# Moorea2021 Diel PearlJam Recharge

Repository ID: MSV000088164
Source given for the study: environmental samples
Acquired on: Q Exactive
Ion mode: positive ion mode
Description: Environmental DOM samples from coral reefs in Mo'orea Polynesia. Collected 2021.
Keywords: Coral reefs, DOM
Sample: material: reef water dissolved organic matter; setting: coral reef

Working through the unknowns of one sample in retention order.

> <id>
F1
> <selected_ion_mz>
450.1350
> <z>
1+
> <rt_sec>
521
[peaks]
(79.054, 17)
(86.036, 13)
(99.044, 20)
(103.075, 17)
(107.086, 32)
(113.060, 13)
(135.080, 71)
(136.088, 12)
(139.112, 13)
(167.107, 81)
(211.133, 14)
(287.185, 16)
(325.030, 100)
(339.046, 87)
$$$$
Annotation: Small ions: 139.112 C9H15O+, 135.080 C9H11O+, 113.060 C6H9O2+, 107.086 C8H11+, 103.075 C5H11O2+, 99.044 C5H7O2+, 79.054 C6H7+.

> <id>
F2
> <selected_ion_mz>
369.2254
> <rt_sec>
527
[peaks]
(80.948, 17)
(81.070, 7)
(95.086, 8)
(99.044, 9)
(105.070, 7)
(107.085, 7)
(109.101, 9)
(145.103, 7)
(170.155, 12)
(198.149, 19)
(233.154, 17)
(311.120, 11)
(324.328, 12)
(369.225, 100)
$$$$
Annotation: Best ion formula, uncertain: C18H34NaO6+. This ion alone may not settle the call.

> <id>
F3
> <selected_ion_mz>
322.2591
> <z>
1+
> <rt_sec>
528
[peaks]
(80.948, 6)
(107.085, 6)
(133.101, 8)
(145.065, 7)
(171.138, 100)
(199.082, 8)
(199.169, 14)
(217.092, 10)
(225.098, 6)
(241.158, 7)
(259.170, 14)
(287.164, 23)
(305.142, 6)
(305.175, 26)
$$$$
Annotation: Tentatively 2-[2-(2-ethoxyethoxy)ethoxy]ethyl octanoate, CCCCCCCC(=O)OCCOCCOCCOCC (C16H32O5, [M+NH4]+). Estimated probability 0.57.
Assigned peaks: 107.085: C8H11+ | 133.101: C10H13+ | 171.138: C10H19O2+
Ranked candidates for C16H32O5 [M+NH4]+: 2-[2-(2-ethoxyethoxy)ethoxy]ethyl octanoate, CCCCCCCC(=O)OCCOCCOCCOCC, p=0.57 | 2-[2-(2-ethoxyethoxy)ethoxy]ethyl 2-ethylhexanoate, CCCCC(CC)C(=O)OCCOCCOCCOCC, p=0.07 | 2-[2-(2-hydroxyethoxy)ethoxy]ethyl decanoate, CCCCCCCCCC(=O)OCCOCCOCCO, p=0.04 | not listed, p=0.32

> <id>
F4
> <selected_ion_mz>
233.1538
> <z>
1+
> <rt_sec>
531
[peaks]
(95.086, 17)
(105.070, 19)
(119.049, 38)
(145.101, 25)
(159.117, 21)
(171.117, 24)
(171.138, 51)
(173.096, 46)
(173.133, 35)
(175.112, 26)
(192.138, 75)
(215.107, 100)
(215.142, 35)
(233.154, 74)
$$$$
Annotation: Ion formula C15H21O2+; adduct and structure open. Estimated probability 1.00.
Assigned peaks: 95.086: C7H11+ | 105.070: C8H9+ | 119.049: C8H7O+ | 145.101: C11H13+ loss of C4H8O2 | 159.117: C12H15+ loss of C3H6O2 | 171.117: C13H15+ loss of C2H6O2 | 173.096: C12H13O+ loss of C3H8O | 173.133: C13H17+ loss of C2H4O2 | 175.112: C12H15O+ loss of C3H6O | 233.154: precursor

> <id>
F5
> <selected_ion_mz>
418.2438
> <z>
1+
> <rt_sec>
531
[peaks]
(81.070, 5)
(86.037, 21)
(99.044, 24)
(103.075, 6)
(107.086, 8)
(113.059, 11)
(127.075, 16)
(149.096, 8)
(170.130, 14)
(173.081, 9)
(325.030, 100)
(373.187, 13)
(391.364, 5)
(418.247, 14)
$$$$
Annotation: Ion formula C20H36NO8+; adduct and structure open. This scan alone may not settle the call.

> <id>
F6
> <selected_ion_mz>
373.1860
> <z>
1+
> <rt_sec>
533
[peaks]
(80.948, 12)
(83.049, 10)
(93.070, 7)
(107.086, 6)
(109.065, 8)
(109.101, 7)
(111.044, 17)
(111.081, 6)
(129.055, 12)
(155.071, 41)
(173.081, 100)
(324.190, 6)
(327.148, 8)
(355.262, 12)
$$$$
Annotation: Ion C18H29O8+, likely [M+H]+ of C18H28O8; structure open. Estimated probability 0.82.
Assigned peaks: 83.049: C5H7O+ | 93.070: C7H9+ | 107.086: C8H11+ | 109.065: C7H9O+ | 109.101: C8H13+ | 111.044: C6H7O2+ | 111.081: C7H11O+ | 129.055: C6H9O3+ | 155.071: C8H11O3+ | 173.081: C8H13O4+
Ranked candidates for C18H28O8 [M+H]+: O=C1CCCCC(=O)OCCOC(=O)CCCCC(=O)OCCCCO1 (in silico), p=0.12 | O=C1CCCCC(=O)OCCCCOC(=O)CCC(=O)OCCCCO1 (in silico), p=0.03 | not listed, p=0.85

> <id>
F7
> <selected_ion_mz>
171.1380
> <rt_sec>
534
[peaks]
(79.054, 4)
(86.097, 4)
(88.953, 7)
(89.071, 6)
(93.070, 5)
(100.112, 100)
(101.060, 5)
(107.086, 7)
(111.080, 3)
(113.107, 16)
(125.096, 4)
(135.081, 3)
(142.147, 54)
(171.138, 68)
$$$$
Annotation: Ion C10H19O2+, likely [M+H]+ of C10H18O2; structure open. Much of the strong signal is not assigned to this ion.

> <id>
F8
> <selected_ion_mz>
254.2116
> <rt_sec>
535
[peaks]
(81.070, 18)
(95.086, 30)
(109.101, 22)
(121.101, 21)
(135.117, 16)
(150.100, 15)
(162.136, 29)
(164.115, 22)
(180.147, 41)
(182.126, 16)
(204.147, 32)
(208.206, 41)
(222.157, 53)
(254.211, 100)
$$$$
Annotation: Best ion formula, uncertain: C15H28NO2+. Estimated probability 0.67.
Assigned peaks: 81.070: C6H9+ | 95.086: C7H11+ | 109.101: C8H13+ | 121.101: C9H13+ | 135.117: C10H15+ | 208.206: C14H26N+ loss of CH2O2 | 254.211: precursor

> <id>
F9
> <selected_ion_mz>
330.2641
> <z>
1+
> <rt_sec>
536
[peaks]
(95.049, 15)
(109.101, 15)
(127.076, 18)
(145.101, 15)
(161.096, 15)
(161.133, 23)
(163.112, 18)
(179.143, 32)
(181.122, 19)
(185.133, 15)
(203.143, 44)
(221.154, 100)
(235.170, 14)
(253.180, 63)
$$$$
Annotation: Best ion formula, uncertain: C18H36NO4+. Estimated probability 0.75.
Assigned peaks: 95.049: C6H7O+ | 109.101: C8H13+ | 127.076: C7H11O2+ | 145.101: C11H13+ | 161.096: C11H13O+ | 161.133: C12H17+ | 163.112: C11H15O+ | 179.143: C12H19O+ | 181.122: C11H17O2+ | 235.170: C15H23O2+ loss of C3H13NO2 | 253.180: C15H25O3+ loss of C3H11NO

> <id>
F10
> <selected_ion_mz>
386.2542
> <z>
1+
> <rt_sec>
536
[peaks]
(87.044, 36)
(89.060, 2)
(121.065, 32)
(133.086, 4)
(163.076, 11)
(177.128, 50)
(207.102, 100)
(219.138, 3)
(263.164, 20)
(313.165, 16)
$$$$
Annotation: Likely Cc1cc(CCC(=O)OCCOCCOCCO)cc(C(C)(C)C)c1O (C20H32O6, [M+NH4]+). Estimated probability 0.80.
Assigned peaks: 87.044: C4H7O2+ | 121.065: C8H9O+ | 163.076: C10H11O2+ | 177.128: C12H17O+ (piece *Cc1cc(C)c(O)c(C(C)(C)C)c1) | 207.102: C12H15O3+ | 313.165: C16H25O6+ (piece *c1cc(CCC(=O)OCCOCCOCCO)cc(C)c1O)
Ranked candidates for C20H32O6 [M+NH4]+: Cc1cc(CCC(=O)OCCOCCOCCO)cc(C(C)(C)C)c1O, p=0.80 | not listed, p=0.20

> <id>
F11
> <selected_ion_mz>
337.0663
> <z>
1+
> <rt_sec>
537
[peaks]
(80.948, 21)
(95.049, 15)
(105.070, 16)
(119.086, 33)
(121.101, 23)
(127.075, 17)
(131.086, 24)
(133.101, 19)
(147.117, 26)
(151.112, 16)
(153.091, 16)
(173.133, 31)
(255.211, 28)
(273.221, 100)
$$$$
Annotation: Small ions: 133.101 C10H13+, 131.086 C10H11+, 127.075 C7H11O2+, 121.101 C9H13+, 119.086 C9H11+, 105.070 C8H9+, 95.049 C6H7O+.

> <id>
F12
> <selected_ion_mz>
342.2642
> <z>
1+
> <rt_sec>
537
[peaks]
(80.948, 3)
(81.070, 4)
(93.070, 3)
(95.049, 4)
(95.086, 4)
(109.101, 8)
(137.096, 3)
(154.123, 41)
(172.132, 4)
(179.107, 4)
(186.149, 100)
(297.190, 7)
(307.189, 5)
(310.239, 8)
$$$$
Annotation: Best ion formula, uncertain: C19H36NO4+. Estimated probability 0.82.
Assigned peaks: 109.101: C8H13+ | 154.123: C9H16NO+ | 179.107: C11H15O2+ | 186.149: C10H20NO2+ | 310.239: C18H32NO3+ loss of CH4O

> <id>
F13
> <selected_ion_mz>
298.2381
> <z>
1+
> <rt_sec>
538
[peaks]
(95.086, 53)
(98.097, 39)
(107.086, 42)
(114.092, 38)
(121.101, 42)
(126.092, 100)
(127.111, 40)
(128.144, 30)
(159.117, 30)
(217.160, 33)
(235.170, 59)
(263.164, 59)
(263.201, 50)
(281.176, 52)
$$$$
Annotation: Best ion formula, uncertain: C17H32NO3+. Estimated probability 0.84.
Assigned peaks: 95.086: C7H11+ | 107.086: C8H11+ | 121.101: C9H13+ | 127.111: C8H15O+ | 159.117: C12H15+ | 235.170: C15H23O2+ loss of C2H9NO | 263.201: C17H27O2+ loss of H2O + NH3

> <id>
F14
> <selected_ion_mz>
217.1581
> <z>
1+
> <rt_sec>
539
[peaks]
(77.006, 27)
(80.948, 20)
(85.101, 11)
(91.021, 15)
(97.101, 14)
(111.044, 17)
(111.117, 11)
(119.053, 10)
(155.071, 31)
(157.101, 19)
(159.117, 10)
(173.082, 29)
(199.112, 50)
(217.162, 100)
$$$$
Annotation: Small ions: 159.117 C12H15+, 157.101 C12H13+, 111.117 C8H15+, 97.101 C7H13+, 85.101 C6H13+.

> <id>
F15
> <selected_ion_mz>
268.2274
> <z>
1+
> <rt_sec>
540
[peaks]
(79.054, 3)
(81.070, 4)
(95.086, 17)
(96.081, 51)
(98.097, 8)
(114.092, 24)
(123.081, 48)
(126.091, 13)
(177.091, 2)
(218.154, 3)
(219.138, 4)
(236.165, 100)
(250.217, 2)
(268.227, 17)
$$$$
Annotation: Ion formula C16H30NO2+; adduct and structure open. Estimated probability 0.99.
Assigned peaks: 81.070: C6H9+ | 95.086: C7H11+ | 96.081: C6H10N+ | 98.097: C6H12N+ | 114.092: C6H12NO+ | 123.081: C8H11O+ | 126.091: C7H12NO+ | 268.227: precursor

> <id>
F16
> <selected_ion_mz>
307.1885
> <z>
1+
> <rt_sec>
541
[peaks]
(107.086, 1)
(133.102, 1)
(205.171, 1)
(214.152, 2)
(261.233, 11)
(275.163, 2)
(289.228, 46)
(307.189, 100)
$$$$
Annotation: Ion formula C16H28NaO4+; adduct and structure open. This ion alone may not settle the call.

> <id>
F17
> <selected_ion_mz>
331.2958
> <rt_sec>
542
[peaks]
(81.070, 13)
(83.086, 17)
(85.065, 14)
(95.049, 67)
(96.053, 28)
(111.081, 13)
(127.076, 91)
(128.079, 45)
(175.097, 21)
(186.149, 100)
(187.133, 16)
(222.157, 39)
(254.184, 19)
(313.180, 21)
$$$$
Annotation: Small ions: 127.076 C7H11O2+, 111.081 C7H11O+, 95.049 C6H7O+, 85.065 C5H9O+, 83.086 C6H11+, 81.070 C6H9+. Ranked ion formulas (unconfirmed): C18H39N2O3+ (score 0.17, explains 61%).

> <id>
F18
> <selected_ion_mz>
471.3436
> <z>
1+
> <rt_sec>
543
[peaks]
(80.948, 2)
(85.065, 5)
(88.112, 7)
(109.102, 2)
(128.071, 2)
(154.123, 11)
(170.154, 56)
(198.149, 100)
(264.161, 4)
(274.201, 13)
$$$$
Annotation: Ranked ion formulas (unconfirmed): C25H47N2O6+ (score 0.82, explains 90%). Assuming C25H47N2O6+: main product ions: 274.201 C14H28NO4+, 198.149 C11H20NO2+, 170.154 C10H20NO+, 154.123 C9H16NO+, 88.112 C5H14N+, 85.065 C5H9O+.

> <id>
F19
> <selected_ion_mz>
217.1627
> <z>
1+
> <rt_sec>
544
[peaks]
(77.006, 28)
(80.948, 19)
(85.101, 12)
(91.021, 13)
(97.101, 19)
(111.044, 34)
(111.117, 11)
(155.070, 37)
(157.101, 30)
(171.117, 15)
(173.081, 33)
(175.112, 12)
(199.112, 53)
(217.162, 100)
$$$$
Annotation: Best ion formula, uncertain: C12H25OS+. This spectrum alone may not be enough to confirm it.

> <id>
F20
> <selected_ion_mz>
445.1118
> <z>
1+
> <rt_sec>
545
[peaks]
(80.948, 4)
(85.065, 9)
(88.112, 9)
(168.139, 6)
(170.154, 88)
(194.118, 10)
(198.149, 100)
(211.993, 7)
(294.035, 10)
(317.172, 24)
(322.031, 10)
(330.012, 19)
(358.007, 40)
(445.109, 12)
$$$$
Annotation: Small ions: 170.154 C10H20NO+, 88.112 C5H14N+, 85.065 C5H9O+.

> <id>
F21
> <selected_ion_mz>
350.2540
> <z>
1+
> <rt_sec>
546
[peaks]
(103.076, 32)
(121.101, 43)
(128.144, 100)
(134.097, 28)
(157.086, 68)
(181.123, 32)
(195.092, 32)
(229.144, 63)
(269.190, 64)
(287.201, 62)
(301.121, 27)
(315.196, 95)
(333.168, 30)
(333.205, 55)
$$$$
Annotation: Best ion formula, uncertain: C17H36NO6+. This scan alone may not settle the call. Estimated probability 0.77.
Assigned peaks: 103.076: C5H11O2+ | 121.101: C9H13+ | 128.144: C8H18N+ | 134.097: C9H12N+ | 157.086: C8H13O3+ | 181.123: C11H17O2+

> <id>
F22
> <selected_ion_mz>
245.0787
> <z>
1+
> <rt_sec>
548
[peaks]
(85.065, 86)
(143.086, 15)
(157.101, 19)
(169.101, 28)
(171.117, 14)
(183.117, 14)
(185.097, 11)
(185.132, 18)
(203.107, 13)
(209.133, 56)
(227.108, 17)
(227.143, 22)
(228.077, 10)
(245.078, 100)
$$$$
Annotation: Best ion formula, uncertain: C12H14NaO4+. This scan alone may not settle the call.

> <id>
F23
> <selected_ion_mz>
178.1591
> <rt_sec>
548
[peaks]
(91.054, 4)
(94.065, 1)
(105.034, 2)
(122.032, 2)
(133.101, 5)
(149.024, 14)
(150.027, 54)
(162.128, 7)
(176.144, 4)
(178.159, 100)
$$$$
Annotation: Ion formula C12H20N+; adduct and structure open.

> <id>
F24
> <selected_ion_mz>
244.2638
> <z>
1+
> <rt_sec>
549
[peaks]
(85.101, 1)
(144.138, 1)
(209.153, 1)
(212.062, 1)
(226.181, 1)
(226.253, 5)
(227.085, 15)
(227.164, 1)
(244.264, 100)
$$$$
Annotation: Mass differences fit H2O to 226.253. Small ions: 144.138 C8H18NO+, 85.101 C6H13+.

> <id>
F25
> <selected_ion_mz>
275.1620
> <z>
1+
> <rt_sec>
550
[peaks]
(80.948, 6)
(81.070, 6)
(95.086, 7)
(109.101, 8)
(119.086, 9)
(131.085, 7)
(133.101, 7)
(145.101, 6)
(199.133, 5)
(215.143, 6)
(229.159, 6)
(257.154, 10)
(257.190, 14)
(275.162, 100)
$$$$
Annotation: Ion formula C15H24NaO3+; adduct and structure open. This ion alone may not settle the call. Estimated probability 0.98.
Assigned peaks: 81.070: C6H9+ | 95.086: C7H11+ | 109.101: C8H13+ | 119.086: C9H11+ | 131.085: C10H11+ | 133.101: C10H13+ | 145.101: C11H13+ | 199.133: C11H19O3+ loss of C4H5Na | 215.143: C15H19O+ loss of H5NaO2 | 275.162: precursor

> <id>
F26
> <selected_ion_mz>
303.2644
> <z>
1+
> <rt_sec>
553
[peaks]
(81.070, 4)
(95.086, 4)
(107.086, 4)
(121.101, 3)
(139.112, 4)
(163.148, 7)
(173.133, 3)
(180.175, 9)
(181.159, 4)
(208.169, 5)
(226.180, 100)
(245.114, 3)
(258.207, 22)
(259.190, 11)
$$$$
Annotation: Best ion formula, uncertain: C16H35N2O3+. Estimated probability 0.60.
Assigned peaks: 139.112: C9H15O+ | 163.148: C12H19+ | 208.169: C13H22NO+ loss of C3H13NO2 | 226.180: C13H24NO2+ loss of C3H11NO | 258.207: C14H28NO3+ loss of C2H7N

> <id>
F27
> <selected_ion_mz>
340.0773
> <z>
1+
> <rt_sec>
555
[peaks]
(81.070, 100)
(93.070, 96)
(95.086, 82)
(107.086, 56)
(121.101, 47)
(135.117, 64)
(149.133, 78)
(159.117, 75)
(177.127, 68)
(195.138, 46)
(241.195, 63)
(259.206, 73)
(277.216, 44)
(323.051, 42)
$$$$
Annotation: Mass differences fit NH3 to 323.051. Small ions: 135.117 C10H15+, 121.101 C9H13+, 107.086 C8H11+, 95.086 C7H11+, 93.070 C7H9+, 81.070 C6H9+. Ranked ion formulas (unconfirmed): C16H19ClNO3S+ (score 0.35, explains 80%).

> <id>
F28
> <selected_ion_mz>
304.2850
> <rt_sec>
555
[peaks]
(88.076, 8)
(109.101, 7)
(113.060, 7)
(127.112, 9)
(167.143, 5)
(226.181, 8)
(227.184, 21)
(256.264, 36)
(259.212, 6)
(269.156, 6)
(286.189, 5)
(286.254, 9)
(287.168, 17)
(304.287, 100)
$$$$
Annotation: Tentatively N,N-bis(2-hydroxyethyl)tridecan-1-amine oxide, CCCCCCCCCCCCC[N+]([O-])(CCO)CCO or a related isomer (C17H37NO3, [M+H]+). This scan alone may not settle the call. Estimated probability 0.54.
Assigned peaks: 88.076: C4H10NO+ | 109.101: C8H13+ | 113.060: C6H9O2+ | 127.112: C8H15O+ | 167.143: C11H19O+ | 256.264: C16H34NO+ loss of CH4O2 | 304.287: precursor
Ranked candidates for C17H37NO3 [M+H]+: N,N-bis(2-hydroxyethyl)tridecan-1-amine oxide, CCCCCCCCCCCCC[N+]([O-])(CCO)CCO, p=0.54 | not listed, p=0.46

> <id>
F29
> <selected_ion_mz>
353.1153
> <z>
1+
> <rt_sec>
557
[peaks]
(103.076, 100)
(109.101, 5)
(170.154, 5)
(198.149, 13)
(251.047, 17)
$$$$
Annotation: Ion C17H22O6P+, likely [M+H]+ of C17H21O6P; structure open. Estimated probability 0.72.
Assigned peaks: 103.076: C5H11O2+ | 109.101: C8H13+ | 251.047: C12H12O4P+
Ranked candidates for C17H21O6P [M+H]+: COCCOCCOP(=O)(Oc1ccccc1)Oc1ccccc1 (in silico), p=0.18 | not listed, p=0.82
